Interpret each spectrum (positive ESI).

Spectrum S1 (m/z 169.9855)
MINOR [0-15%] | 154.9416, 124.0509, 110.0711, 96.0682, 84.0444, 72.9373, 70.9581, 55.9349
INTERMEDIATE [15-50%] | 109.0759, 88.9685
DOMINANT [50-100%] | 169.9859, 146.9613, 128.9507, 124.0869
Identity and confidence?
Reads as inorganic or metal-containing ion. (p = 0.80). Eluted at 0.3 min.

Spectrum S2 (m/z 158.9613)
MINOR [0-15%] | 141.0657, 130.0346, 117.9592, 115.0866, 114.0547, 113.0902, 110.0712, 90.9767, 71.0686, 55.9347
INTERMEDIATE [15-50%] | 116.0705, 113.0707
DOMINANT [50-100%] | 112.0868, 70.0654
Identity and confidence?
Reads as iron adduct ion (FeC3H5NO3+). A better scan would help confirm this. (p = 0.95). Eluted at 0.2 min.

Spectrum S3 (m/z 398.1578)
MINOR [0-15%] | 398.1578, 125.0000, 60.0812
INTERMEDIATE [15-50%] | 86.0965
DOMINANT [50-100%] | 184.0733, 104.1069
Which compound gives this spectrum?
Candidate ion formulas, none certain: C15H29NO9P+ (86% of fragment height). The first would be C15H28NO9P as [M+H]+. Assuming C15H29NO9P+: main product ions: 184.0733 C5H15NO4P+, 125.0000 C2H6O4P+, 104.1069 C5H14NO+, 86.0965 C5H12N+, 60.0812 C3H10N+. Eluted at 0.4 min.

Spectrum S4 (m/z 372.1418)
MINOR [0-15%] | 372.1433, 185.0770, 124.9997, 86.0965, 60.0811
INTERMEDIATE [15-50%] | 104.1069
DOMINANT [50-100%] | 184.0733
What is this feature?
C13H27NO9P+; most likely C13H26NO9P as [M+H]+. No structure assigned. Class: Glycerophospholipids. (p = 0.97). Eluted at 0.3 min.
Peak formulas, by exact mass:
  m/z 372.1433 precursor
  m/z 184.0733 C5H15NO4P+
  m/z 124.9997 C2H6O4P+
  m/z 104.1069 C5H14NO+
  m/z 86.0965 C5H12N+
  m/z 60.0811 C3H10N+

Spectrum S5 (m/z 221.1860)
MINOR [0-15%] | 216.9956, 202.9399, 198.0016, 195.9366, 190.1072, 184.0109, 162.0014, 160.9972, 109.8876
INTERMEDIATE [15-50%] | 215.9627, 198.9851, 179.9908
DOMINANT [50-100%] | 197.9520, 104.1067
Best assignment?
Low-mass fragments fit 104.1067 C5H14NO+. Commonly read as 104.1067 (choline), though other structures fit. Eluted at 0.3 min.

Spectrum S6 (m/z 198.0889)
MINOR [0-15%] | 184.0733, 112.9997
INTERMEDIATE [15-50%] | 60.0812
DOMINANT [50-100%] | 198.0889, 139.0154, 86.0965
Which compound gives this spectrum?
The ion is C6H17NO4P+. (p = 1.00). Eluted at 0.3 min.
Peak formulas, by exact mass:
  m/z 198.0889 precursor
  m/z 184.0733 C5H15NO4P+ loss of CH2
  m/z 139.0154 C3H8O4P+ loss of C3H9N
  m/z 112.9997 CH6O4P+ loss of C5H11N
  m/z 86.0965 C5H12N+
  m/z 60.0812 C3H10N+
Possible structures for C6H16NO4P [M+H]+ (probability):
  2-[hydroxy(methoxy)phosphoryl]oxyethyl-trimethylazanium, COP(=O)([O-])OCC[N+](C)(C)C, p=30%
  other, p=70%

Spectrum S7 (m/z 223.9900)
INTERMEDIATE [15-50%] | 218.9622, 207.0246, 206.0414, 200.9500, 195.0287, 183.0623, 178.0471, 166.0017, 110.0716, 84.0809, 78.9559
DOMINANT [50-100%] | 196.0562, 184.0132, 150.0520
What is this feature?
Reads as inorganic or metal-containing ion. A better scan would help confirm this. (p = 0.78). Eluted at 0.2 min.

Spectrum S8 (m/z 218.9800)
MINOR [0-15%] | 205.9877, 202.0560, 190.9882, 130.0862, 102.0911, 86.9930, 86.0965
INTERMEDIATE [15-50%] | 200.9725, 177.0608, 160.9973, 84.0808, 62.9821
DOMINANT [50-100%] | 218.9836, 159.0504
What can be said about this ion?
Unassigned. Eluted at 0.2 min.

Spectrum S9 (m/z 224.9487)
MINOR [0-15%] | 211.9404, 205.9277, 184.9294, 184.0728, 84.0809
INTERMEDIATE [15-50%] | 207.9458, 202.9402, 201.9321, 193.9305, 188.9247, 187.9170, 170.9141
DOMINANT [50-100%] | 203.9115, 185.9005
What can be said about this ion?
Reads as inorganic or metal-containing ion. (p = 0.80). Eluted at 0.3 min.

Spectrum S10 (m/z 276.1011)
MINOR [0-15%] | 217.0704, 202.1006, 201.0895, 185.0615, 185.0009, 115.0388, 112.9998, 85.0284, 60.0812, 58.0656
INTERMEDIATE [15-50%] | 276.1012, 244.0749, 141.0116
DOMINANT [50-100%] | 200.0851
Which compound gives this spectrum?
Losses from the precursor: CH4O to 244.0749. Candidate ion formulas, none certain: C10H18N3O4S+ (79% of fragment height). The first would be C10H17N3O4S as [M+H]+. Assuming C10H18N3O4S+: assigned ions: 244.0749 C9H14N3O3S+, 200.0851 C8H14N3OS+, 141.0116 C5H5N2OS+, 85.0284 C4H5O2+, 60.0812 C3H10N+, 58.0656 C3H8N+. Eluted at 0.3 min.

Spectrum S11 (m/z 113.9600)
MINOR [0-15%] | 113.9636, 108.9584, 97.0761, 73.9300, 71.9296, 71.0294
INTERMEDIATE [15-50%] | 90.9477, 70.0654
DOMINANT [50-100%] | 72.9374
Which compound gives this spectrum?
Reads as inorganic or metal-containing ion. (p = 0.80). Eluted at 0.2 min.

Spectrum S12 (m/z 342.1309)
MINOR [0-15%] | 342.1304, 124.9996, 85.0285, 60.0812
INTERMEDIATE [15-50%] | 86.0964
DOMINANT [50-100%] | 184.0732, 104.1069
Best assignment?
C12H25NO8P+; most likely C12H24NO8P as [M+H]+. No structure assigned. Class: Glycerophospholipids. (p = 0.84). Eluted at 0.3 min.
Peak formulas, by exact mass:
  m/z 342.1304 precursor
  m/z 184.0732 C5H15NO4P+
  m/z 124.9996 C2H6O4P+
  m/z 104.1069 C5H14NO+
  m/z 86.0964 C5H12N+
  m/z 85.0285 C4H5O2+
  m/z 60.0812 C3H10N+
Possible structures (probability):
  CC(=O)OCC(COP(=O)([O-])OCC[N+](C)(C)C)OC(C)=O as [M+H]+, p=48%
  CC(=O)OC(C)C(=O)OCCOP(=O)(O)OCC[N+](C)(C)C as [M+H]+, p=6%
  other, p=46%

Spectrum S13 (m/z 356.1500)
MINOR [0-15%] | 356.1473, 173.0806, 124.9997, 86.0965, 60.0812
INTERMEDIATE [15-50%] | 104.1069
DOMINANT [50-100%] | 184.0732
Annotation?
Candidate ion formulas, none certain: C20H22NO5+ (87% of fragment height); C15H27NNaO5S+ (94% of fragment height). The first would be C20H21NO5 as [M+H]+. Assuming C20H22NO5+: fragments: 104.1069 C5H14NO+, 86.0965 C5H12N+. Eluted at 0.3 min.

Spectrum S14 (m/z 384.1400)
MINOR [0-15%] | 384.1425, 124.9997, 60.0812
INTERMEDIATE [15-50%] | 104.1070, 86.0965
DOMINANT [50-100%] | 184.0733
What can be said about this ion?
Tentatively the lipid LPC 6:2;O2 (C14H26NO9P, [M+H]+). (p = 0.69). Eluted at 0.4 min.
Peak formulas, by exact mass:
  m/z 384.1425 precursor
  m/z 184.0733 C5H15NO4P+
  m/z 124.9997 C2H6O4P+
  m/z 104.1070 C5H14NO+
  m/z 86.0965 C5H12N+
  m/z 60.0812 C3H10N+

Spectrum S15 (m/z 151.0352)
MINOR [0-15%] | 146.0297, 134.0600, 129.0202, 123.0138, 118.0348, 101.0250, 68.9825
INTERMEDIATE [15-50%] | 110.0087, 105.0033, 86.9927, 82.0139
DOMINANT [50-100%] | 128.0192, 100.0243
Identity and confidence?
Reads as magnesium adduct ion (MgC5H7N2O2+). (p = 0.79). Eluted at 0.2 min.

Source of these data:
Sample origin: Mus musculus
Acquired on: Q Exactive
Sample metadata: sex: female; method: C18 reverse phase, positive ESI, Q Exactive; extract: methanol-water (1:1)
Data set: ABX 3D Mouse Plates 17-21
Repository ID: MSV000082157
